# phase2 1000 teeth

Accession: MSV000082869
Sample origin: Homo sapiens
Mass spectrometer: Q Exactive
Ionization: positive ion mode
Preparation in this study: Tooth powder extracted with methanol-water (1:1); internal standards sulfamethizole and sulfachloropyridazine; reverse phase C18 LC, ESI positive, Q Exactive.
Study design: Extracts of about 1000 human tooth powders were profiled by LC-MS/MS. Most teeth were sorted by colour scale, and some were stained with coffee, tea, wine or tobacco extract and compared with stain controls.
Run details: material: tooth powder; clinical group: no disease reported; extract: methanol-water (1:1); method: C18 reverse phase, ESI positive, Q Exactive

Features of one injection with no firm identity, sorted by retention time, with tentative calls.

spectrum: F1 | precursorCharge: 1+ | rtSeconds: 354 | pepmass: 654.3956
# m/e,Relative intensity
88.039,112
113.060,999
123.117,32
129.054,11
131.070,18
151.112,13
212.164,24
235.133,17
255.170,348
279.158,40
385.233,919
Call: Best ion formula, uncertain: C33H56N3O10+. Confidence 0.80.
Annotated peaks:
- 88.039: C3H6NO2+
- 113.060: C6H9O2+
- 255.170: C13H23N2O3+
- 279.158: C16H23O4+
- 385.233: C19H33N2O6+

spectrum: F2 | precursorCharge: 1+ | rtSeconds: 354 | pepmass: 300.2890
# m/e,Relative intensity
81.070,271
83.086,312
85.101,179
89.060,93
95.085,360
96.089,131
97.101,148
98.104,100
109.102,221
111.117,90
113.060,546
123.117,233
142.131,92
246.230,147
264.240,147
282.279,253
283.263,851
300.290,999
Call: [M+H]+ of C18H37NO2; probably Palmitoylethanolamide, CCCCCCCCCCCCCCCC(=O)NCCO or a near isomer. Class: Organonitrogen compounds. Confidence 0.71.
Annotated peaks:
- 81.070: C6H9+
- 83.086: C6H11+
- 85.101: C6H13+
- 95.085: C7H11+
- 97.101: C7H13+
- 109.102: C8H13+
- 111.117: C8H15+
- 113.060: C6H9O2+
- 123.117: C9H15+
- 282.279: C18H36NO+
- 283.263: C18H35O2+
- 300.290: precursor
Possible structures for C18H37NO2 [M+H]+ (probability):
- Palmitoylethanolamide, CCCCCCCCCCCCCCCC(=O)NCCO 71%
- 2-aminoethyl hexadecanoate, CCCCCCCCCCCCCCCC(=O)OCCN 4%
- other 25%

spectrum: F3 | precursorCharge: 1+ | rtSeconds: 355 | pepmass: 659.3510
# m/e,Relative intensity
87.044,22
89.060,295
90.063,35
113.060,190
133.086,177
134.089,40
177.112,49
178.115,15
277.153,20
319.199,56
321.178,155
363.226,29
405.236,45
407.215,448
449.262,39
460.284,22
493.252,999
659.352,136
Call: Likely formula C33H52N2O10 ([M+Na]+, ion C33H52N2NaO10+). Confidence 0.84.
Annotated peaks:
- 89.060: C4H9O2+
- 113.060: C6H9O2+
- 133.086: C6H13O3+
- 177.112: C8H17O4+
- 319.199: C16H28N2NaO3+
- 321.178: C15H26N2NaO4+
- 405.236: C20H34N2NaO5+
- 407.215: C19H32N2NaO6+
- 493.252: C23H38N2NaO8+
- 659.352: precursor

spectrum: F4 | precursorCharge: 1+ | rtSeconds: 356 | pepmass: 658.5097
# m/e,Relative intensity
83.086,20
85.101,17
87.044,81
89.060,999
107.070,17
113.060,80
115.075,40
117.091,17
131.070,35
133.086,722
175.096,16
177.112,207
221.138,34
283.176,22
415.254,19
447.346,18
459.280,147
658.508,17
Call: Likely formula C33H68O11 ([M+NH4]+, ion C33H72NO11+). Class: Organooxygen compounds. Confidence 0.78.
Annotated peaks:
- 87.044: C4H7O2+
- 89.060: C4H9O2+
- 113.060: C6H9O2+
- 115.075: C6H11O2+
- 133.086: C6H13O3+
- 177.112: C8H17O4+
- 459.280: C20H43O11+
- 658.508: precursor
Possible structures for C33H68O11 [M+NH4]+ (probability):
- C13-Alcohol-10-ethoxylate, CCCCCCCCCCCCCOCCOCCOCCOCCOCCOCCOCCOCCOCCOCCO 23%
- CCCCCCCCCCCC(C)OCCOCCOCCOCCOCCOCCOCCOCCOCCOCCO 20%
- CC(C)CCCCCCCCCCOCCOCCOCCOCCOCCOCCOCCOCCOCCOCCO 5%
- other 52%

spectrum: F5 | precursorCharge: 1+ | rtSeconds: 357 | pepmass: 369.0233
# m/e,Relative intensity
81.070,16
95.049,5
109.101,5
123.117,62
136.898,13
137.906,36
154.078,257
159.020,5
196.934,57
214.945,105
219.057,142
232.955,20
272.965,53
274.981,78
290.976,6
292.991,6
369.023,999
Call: Reads as inorganic or metal-containing ion. This scan alone may not settle the call. Confidence 0.78.

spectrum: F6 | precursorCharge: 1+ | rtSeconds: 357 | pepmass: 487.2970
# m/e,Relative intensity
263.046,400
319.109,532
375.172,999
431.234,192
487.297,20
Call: [M+H]+ of C29H43O4P; best candidate, uncertain: CC(C)(C)c1cc2c(c(C(C)(C)C)c1)OP(=O)(O)Oc1c(cc(C(C)(C)C)cc1C(C)(C)C)C2. Class: Organic phosphoric acids and derivatives. Confidence 0.54.
Annotated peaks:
- 263.046: C13H12O4P+
- 319.109: C17H20O4P+
- 375.172: C21H28O4P+
- 431.234: C25H36O4P+
- 487.297: precursor
Possible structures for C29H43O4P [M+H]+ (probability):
- CC(C)(C)c1cc2c(c(C(C)(C)C)c1)OP(=O)(O)Oc1c(cc(C(C)(C)C)cc1C(C)(C)C)C2 54%
- CC(C)(C)c1ccc2c(C(C)(C)C)c1Cc1c(C(C)(C)C)ccc(c1C(C)(C)C)OP(=O)(O)O2 4%
- COP1(=O)Oc2c(cc(C(C)(C)C)cc2C(C)(C)C)-c2cc(C(C)(C)C)cc(C(C)(C)C)c2O1 4%
- CC(C)(C)c1cc2c(c(C(C)(C)C)c1)Cc1c(cc(C(C)(C)C)cc1C(C)(C)C)OP(=O)(O)O2 4%
- other 34%

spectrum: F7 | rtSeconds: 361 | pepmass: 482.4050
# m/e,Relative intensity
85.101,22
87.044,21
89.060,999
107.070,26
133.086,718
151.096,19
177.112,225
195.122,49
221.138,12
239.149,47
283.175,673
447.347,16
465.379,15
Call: Likely formula C25H52O7 ([M+NH4]+, ion C25H56NO7+). Class: Organooxygen compounds. Confidence 0.89.
Annotated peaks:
- 195.122: C8H19O5+
- 239.149: C10H23O6+
- 283.175: C12H27O7+
Possible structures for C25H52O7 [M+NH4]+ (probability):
- CCCCCCCCCCCCCOCCOCCOCCOCCOCCOCCO 27%
- CCCCCCCCCCCC(C)OCCOCCOCCOCCOCCOCCO (in silico) 8%
- other 65%

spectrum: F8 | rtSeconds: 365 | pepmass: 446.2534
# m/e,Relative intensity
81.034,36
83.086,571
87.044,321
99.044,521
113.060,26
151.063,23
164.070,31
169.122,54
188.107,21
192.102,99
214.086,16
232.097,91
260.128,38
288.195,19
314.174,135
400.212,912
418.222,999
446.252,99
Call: Likely formula C25H35NO6 ([M+H]+, ion C25H36NO6+). Class: Benzene and substituted derivatives. Confidence 0.89.
Annotated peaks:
- 83.086: C6H11+
- 87.044: C4H7O2+
- 99.044: C5H7O2+
- 169.122: C10H17O2+
- 192.102: C11H14NO2+
- 232.097: C13H14NO3+
- 314.174: C19H24NO3+
- 400.212: C23H30NO5+
- 418.222: C23H32NO6+
- 446.252: precursor
